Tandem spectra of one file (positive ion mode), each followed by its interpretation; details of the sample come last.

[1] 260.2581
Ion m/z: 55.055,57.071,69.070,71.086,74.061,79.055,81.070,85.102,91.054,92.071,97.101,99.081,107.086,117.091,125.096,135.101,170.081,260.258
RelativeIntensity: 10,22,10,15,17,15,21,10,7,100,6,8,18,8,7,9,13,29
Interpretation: Best ion formula, uncertain: C15H34NO2+. Eluted at 2.5 min.
Structure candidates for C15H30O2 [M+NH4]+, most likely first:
0.30 Dodecyl propionate, CCCCCCCCCCCCOC(=O)CC
0.70 none of these
Peak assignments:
55.055 C4H7+
57.071 C4H9+
69.070 C5H9+
71.086 C5H11+
74.061 C3H8NO+
79.055 C6H7+
81.070 C6H9+
85.102 C6H13+
92.071 C3H10NO2+
97.101 C7H13+
99.081 C6H11O+
107.086 C8H11+
117.091 C6H13O2+
125.096 C8H13O+
260.258 C15H34NO2+ (precursor)

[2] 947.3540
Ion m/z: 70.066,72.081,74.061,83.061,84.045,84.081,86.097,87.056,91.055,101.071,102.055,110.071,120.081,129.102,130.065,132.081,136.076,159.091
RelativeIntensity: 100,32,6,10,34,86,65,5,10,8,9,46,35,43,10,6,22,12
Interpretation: By mass alone: 159.091 C10H11N2+, 132.081 C9H10N+, 130.065 C9H8N+, 120.081 C8H10N+, 110.071 C5H8N3+, 102.055 C4H8NO2+, 101.071 C4H9N2O+, 91.055 C7H7+, 87.056 C3H7N2O+, 86.097 C5H12N+, 84.081 C5H10N+, 84.045 C4H6NO+, 83.061 C4H7N2+, 74.061 C3H8NO+, 72.081 C4H10N+, 70.066 C4H8N+. No formula scored well. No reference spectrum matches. Eluted at 2.5 min.

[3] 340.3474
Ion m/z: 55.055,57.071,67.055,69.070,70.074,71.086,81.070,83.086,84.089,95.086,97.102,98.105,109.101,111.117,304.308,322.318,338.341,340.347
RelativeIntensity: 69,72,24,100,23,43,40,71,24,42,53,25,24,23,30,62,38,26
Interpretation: By mass alone: 111.117 C8H15+, 109.101 C8H13+, 97.102 C7H13+, 95.086 C7H11+, 83.086 C6H11+, 81.070 C6H9+, 71.086 C5H11+, 69.070 C5H9+, 67.055 C5H7+, 57.071 C4H9+, 55.055 C4H7+. No formula scored well. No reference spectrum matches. Eluted at 3.6 min.

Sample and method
Species: Mus musculus
Mass spectrometer: Q Exactive Plus
Study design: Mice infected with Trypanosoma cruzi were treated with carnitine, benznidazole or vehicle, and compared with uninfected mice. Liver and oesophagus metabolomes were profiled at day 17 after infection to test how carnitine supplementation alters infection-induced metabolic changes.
Sample: strain: C3H/HeJ; treatment: infected, vehicle (water); health: acute Chagas disease; time: 17 days after infection; material: oesophagus; method: C8 column, positive mode, Q Exactive Plus
Study: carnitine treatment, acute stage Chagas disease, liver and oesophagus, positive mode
